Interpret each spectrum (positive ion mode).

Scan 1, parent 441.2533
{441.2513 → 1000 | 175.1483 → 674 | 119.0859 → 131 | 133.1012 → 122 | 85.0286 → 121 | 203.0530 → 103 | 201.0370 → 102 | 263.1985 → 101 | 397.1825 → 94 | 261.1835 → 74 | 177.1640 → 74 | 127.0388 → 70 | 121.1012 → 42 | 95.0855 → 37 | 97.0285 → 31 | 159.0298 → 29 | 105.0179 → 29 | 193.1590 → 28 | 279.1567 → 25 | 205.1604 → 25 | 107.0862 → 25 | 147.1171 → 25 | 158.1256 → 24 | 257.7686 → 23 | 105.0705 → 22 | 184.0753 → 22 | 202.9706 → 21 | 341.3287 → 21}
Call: Small ions: 133.1012 C10H13+, 121.1012 C9H13+, 119.0859 C9H11+, 95.0855 C7H11+, 85.0286 C4H5O2+. Candidate ion formulas, none certain: C21H37N4O4S+ (92% of fragment height). tR 169 s.

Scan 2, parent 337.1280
{173.0963 → 1000 C12H13O+ | 215.1070 → 905 C14H15O2+ | 187.1118 → 897 C13H15O+ | 121.0649 → 813 C8H9O+ | 145.1012 → 704 C11H13+ | 105.0699 → 417 C8H9+ | 159.1173 → 378 C12H15+ | 197.0963 → 352 C14H13O+ | 133.0647 → 343 C9H9O+ | 233.1172 → 302 C14H17O3+ | 337.1268 → 276 precursor | 159.0804 → 232 C11H11O+ | 169.1010 → 230 C13H13+ | 93.0699 → 186 C7H9+ | 158.0727 → 167 C11H10O+• | 131.0856 → 158 C10H11+ | 145.0648 → 154 C10H9O+ | 107.0493 → 152 C7H7O+ | 205.1220 → 131 C13H17O2+ | 143.0853 → 74 C11H11+ | 155.0856 → 73 C12H11+ | 133.1014 → 71 C10H13+ | 179.0854 → 67 C14H11+ | 79.0544 → 62 C6H7+ | 97.0649 → 58 C6H9O+ | 95.0855 → 57 C7H11+ | 95.0493 → 57 C6H7O+ | 191.1065 → 45 C12H15O2+}
Call: Likely formula C17H20O7 ([M+H]+, ion C17H21O7+). Confidence 0.81. tR 199 s.

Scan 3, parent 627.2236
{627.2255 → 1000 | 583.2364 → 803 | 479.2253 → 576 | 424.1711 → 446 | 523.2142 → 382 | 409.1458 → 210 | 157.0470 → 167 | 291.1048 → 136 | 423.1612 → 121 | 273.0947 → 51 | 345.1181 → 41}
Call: Candidate ion formulas, none certain: C27H40NaO15+ (100% of fragment height). tR 184 s.

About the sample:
Organism: Cucumis melo
Mass spectrometer: Q Exactive
Run details: material: leaf 4; treatment: uninoculated control
Project: bacterized plants
